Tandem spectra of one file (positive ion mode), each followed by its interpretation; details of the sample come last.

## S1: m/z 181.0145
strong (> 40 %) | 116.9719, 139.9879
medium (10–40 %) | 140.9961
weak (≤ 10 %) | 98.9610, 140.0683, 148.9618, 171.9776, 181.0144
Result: Reads as inorganic or metal-containing ion. Estimated probability 0.80. RT = 486 s

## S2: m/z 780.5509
strong (> 40 %) | 184.0733 [C5H15NO4P+]
medium (10–40 %) | 86.0964 [C5H12N+], 146.9817, 780.5508 [C44H79NO8P+ (precursor)]
weak (≤ 10 %) | 89.0597, 95.0855, 124.9998 [C2H6O4P+], 185.0769, 575.5034, 597.4852, 598.4881, 721.4771 [C41H70O8P+]
Result: Probably PC 36:5, C44H78NO8P, as [M+H]+. Estimated probability 0.81. RT = 486 s

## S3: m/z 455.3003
strong (> 40 %) | 95.0855 [C7H11+], 159.0652 [C7H11O4+], 279.2319 [C18H31O2+], 395.2791 [C23H39O5+]
medium (10–40 %) | 67.0544 [C5H7+], 81.0699 [C6H9+], 109.1012 [C8H13+], 123.1168 [C9H15+], 396.2823
weak (≤ 10 %) | 57.0338 [C3H5O+], 57.0702 [C4H9+], 69.0700 [C5H9+], 71.0856, 83.0855 [C6H11+], 85.0648 [C5H9O+], 85.1011, 86.0964, 93.0698 [C7H9+], 96.0890, 97.1012, 107.0854 [C8H11+], 113.0960 [C7H13O+], 117.0547 [C5H9O3+], 121.1011 [C9H13+], 133.1013, 135.1169 [C10H15+], 137.1327 [C10H17+], 149.1326 [C11H17+], 160.0687, 184.0734, 195.1745, 243.2107, 261.2211 [C18H29O+], 280.2354, 319.1941, 455.2962 [C25H43O7+ (precursor)]
Result: Best ion formula, uncertain: C25H43O7+. RT = 487 s

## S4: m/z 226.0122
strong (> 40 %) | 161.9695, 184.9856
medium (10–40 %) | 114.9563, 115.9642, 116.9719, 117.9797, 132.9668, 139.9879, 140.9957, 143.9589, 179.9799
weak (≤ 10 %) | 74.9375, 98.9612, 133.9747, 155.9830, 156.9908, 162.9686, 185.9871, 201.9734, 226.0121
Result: Reads as inorganic or metal-containing ion. Estimated probability 0.80. RT = 488 s

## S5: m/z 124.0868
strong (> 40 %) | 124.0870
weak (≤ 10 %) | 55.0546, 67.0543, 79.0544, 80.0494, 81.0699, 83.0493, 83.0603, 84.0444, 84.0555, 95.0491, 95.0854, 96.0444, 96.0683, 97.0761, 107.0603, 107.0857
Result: Ion formula C6H10N3+; adduct and structure open. RT = 489 s

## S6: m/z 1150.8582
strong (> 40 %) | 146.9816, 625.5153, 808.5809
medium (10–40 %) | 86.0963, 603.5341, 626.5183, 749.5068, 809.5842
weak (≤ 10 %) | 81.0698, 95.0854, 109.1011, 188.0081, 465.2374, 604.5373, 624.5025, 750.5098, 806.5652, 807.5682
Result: By mass alone: 95.0854 C7H11+, 86.0963 C5H12N+, 81.0698 C6H9+. No formula scored well. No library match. RT = 490 s

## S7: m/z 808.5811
strong (> 40 %) | 86.0964 [C5H12N+], 146.9817 [C2H5NaO4P+], 184.0732
medium (10–40 %) | 625.5154, 749.5070 [C41H75NaO8P+], 808.5812 [C44H84NNaO8P+ (precursor)]
weak (≤ 10 %) | 57.0702 [C4H9+], 67.0543 [C5H7+], 71.0730, 71.0855 [C5H11+], 81.0699 [C6H9+], 85.1012, 95.0855 [C7H11+], 109.1011 [C8H13+], 603.5344, 604.5381, 626.5186, 750.5101
Result: Best ion formula, uncertain: C44H84NNaO8P+. Estimated probability 0.77. RT = 492 s

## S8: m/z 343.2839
strong (> 40 %) | 57.0702 [C4H9+], 69.0700 [C5H9+], 71.0856 [C5H11+], 83.0855 [C6H11+], 85.1012 [C6H13+], 95.0855 [C7H11+], 97.1012 [C7H13+], 135.1168 [C10H15+], 247.2420 [C18H31+], 265.2526 [C18H33O+]
medium (10–40 %) | 55.0545 [C4H7+], 67.0544 [C5H7+], 81.0699 [C6H9+], 93.0699 [C7H9+], 97.0648 [C6H9O+], 107.0855 [C8H11+], 109.1011 [C8H13+], 111.0805 [C7H11O+], 111.1168 [C8H15+], 115.0753 [C6H11O2+], 121.1012 [C9H13+], 123.1166 [C9H15+], 125.0961 [C8H13O+], 137.1324 [C10H17+], 139.1119 [C9H15O+], 149.1326 [C11H17+], 153.1273 [C10H17O+], 163.1479 [C12H19+], 167.1430 [C11H19O+], 177.1643 [C13H21+], 181.1584 [C12H21O+], 191.1799, 195.1747 [C13H23O+], 248.2456, 266.2569, 283.2632 [C18H35O2+]
Result: [M+H]+ of C20H38O4; a weak lead is 9-acetyloxyoctadecanoic acid, CCCCCCCCCC(CCCCCCCC(=O)O)OC(C)=O or something close to it. Estimated probability 0.52. RT = 494 s.
Ranked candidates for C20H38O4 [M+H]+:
  9-acetyloxyoctadecanoic acid, CCCCCCCCCC(CCCCCCCC(=O)O)OC(C)=O (0.05)
  12-acetyloxyoctadecanoic acid, CCCCCCC(CCCCCCCCCCC(=O)O)OC(C)=O (0.05)
  8-acetyloxyoctadecanoic acid, CCCCCCCCCCC(CCCCCCC(=O)O)OC(C)=O (0.05)
  10-acetyloxyoctadecanoic acid, CCCCCCCCC(CCCCCCCCC(=O)O)OC(C)=O (0.03)
  something else (0.82)

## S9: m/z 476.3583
strong (> 40 %) | 159.0652 [C7H11O4+]
medium (10–40 %) | 117.0546 [C5H9O3+], 381.2998 [C23H41O4+]
weak (≤ 10 %) | 57.0338 [C3H5O+], 160.0685, 382.3033, 417.2609
Result: Best ion formula, uncertain: C25H50NO7+. RT = 494 s

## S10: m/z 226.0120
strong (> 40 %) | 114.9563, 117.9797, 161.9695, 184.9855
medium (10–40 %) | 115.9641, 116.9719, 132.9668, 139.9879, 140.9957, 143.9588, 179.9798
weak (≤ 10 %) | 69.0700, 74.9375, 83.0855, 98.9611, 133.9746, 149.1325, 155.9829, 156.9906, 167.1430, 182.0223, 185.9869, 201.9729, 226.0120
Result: Reads as inorganic or metal-containing ion. Estimated probability 0.80. RT = 496 s

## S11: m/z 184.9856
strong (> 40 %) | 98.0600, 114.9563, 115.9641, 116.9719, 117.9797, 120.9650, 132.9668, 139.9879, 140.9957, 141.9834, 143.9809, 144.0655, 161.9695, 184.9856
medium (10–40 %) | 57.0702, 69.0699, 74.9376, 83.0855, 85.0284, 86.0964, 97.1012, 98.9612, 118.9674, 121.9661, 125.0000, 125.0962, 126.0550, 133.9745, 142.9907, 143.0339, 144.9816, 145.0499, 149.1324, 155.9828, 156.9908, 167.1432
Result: Reads as inorganic or metal-containing ion. A better scan would help confirm this. Estimated probability 0.78. RT = 496 s

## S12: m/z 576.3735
strong (> 40 %) | 159.0652 [C7H11O4+]
medium (10–40 %) | 263.2370 [C18H31O+], 379.2841 [C23H39O4+]
weak (≤ 10 %) | 57.0338 [C3H5O+], 81.0699 [C6H9+], 95.0855 [C7H11+], 109.1012 [C8H13+], 117.0546 [C5H9O3+], 160.0685, 245.2263, 380.2874
Result: [M+NH4]+ of C29H50O10; a weak lead is 2,3-diacetyloxypropyl 9,10-diacetyloxyoctadecanoate, CCCCCCCCC(OC(C)=O)C(CCCCCCCC(=O)OCC(COC(C)=O)OC(C)=O)OC(C)=O or something close to it. Estimated probability 0.51. RT = 496 s.
Ranked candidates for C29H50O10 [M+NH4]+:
  2,3-diacetyloxypropyl 9,10-diacetyloxyoctadecanoate, CCCCCCCCC(OC(C)=O)C(CCCCCCCC(=O)OCC(COC(C)=O)OC(C)=O)OC(C)=O (0.11)
  1,3-diacetyloxypropan-2-yl 9,10-diacetyloxyoctadecanoate, CCCCCCCCC(OC(C)=O)C(CCCCCCCC(=O)OC(COC(C)=O)COC(C)=O)OC(C)=O (0.03)
  something else (0.86)

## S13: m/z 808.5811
strong (> 40 %) | 146.9817 [C2H5NaO4P+], 184.0732
medium (10–40 %) | 86.0964 [C5H12N+], 625.5154, 808.5815 [C44H84NNaO8P+ (precursor)]
weak (≤ 10 %) | 81.0699, 95.0855, 124.9998, 185.0767, 603.5338, 626.5189, 749.5074 [C41H75NaO8P+], 750.5106
Result: Best ion formula, uncertain: C44H84NNaO8P+. Estimated probability 0.52. RT = 498 s

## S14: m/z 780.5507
strong (> 40 %) | 184.0732 [C5H15NO4P+]
medium (10–40 %) | 86.0964 [C5H12N+], 146.9817
weak (≤ 10 %) | 89.0596, 124.9998 [C2H6O4P+], 185.0768, 597.4849 [C32H70O7P+], 721.4766, 780.5504 [C44H79NO8P+ (precursor)]
Result: Probably PC 36:5, C44H78NO8P, as [M+H]+. Estimated probability 0.82. RT = 498 s

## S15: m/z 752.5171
strong (> 40 %) | 86.0964 [C5H12N+], 89.0597, 146.9817 [C2H5NaO4P+]
medium (10–40 %) | 57.0702 [C4H9+], 59.0494 [C3H7O+], 81.0699 [C6H9+], 87.0440 [C4H7O2+], 95.0855 [C7H11+], 103.0753 [C5H11O2+], 133.0859, 184.0733, 547.4721, 569.4528, 570.4559, 693.4443 [C37H67NaO8P+], 752.5184 [C40H76NNaO8P+ (precursor)]
weak (≤ 10 %) | 55.0545, 57.0338 [C3H5O+], 67.0543 [C5H7+], 69.0700 [C5H9+], 71.0730, 71.0855 [C5H11+], 73.0284 [C3H5O2+], 83.0855 [C6H11+], 85.1011 [C6H13+], 93.0698, 101.0598 [C5H9O2+], 109.1012 [C8H13+], 147.1016 [C7H15O3+], 177.1120, 188.0083 [C4H8NNaO4P+], 191.1278 [C9H19O4+], 389.3053 [C25H41O3+], 548.4764, 568.5069, 694.4476
Result: Tentatively the lipid PC 32:2 (C40H76NO8P, [M+Na]+). A better scan would help confirm this. Estimated probability 0.60. RT = 499 s

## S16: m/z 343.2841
strong (> 40 %) | 57.0702 [C4H9+], 69.0700 [C5H9+], 71.0856 [C5H11+], 81.0699 [C6H9+], 83.0855 [C6H11+], 85.1012 [C6H13+], 95.0855 [C7H11+], 97.1012 [C7H13+], 121.1011 [C9H13+], 135.1168 [C10H15+], 149.1326 [C11H17+], 247.2422 [C18H31+], 265.2526 [C18H33O+]
medium (10–40 %) | 55.0545 [C4H7+], 67.0544 [C5H7+], 93.0699 [C7H9+], 97.0648 [C6H9O+], 107.0856 [C8H11+], 109.1012 [C8H13+], 111.0806 [C7H11O+], 111.1170 [C8H15+], 115.0752 [C6H11O2+], 123.1168 [C9H15+], 125.0961 [C8H13O+], 139.1117 [C9H15O+], 153.1274 [C10H17O+], 157.1223 [C9H17O2+], 163.1482 [C12H19+], 167.1431 [C11H19O+], 177.1636 [C13H21+], 181.1587 [C12H21O+], 191.1795, 195.1745 [C13H23O+], 248.2458, 266.2562, 283.2631 [C18H35O2+]
Result: [M+H]+ of C20H38O4; a weak lead is 9-acetyloxyoctadecanoic acid, CCCCCCCCCC(CCCCCCCC(=O)O)OC(C)=O or something close to it. Estimated probability 0.52. RT = 499 s.
Ranked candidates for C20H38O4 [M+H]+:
  9-acetyloxyoctadecanoic acid, CCCCCCCCCC(CCCCCCCC(=O)O)OC(C)=O (0.05)
  12-acetyloxyoctadecanoic acid, CCCCCCC(CCCCCCCCCCC(=O)O)OC(C)=O (0.05)
  8-acetyloxyoctadecanoic acid, CCCCCCCCCCC(CCCCCCC(=O)O)OC(C)=O (0.05)
  10-acetyloxyoctadecanoic acid, CCCCCCCCC(CCCCCCCCC(=O)O)OC(C)=O (0.03)
  something else (0.82)

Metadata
Species: Baboon
Acquired on: Q Exactive
Preparation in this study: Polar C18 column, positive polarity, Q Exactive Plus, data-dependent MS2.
Study design: Untargeted LC-MS/MS profiling of baboon blood samples run in positive mode with a pooled QC.
This injection: method: Polar C18, positive polarity, Q Exactive Plus, ddMS2; material: blood
Dataset: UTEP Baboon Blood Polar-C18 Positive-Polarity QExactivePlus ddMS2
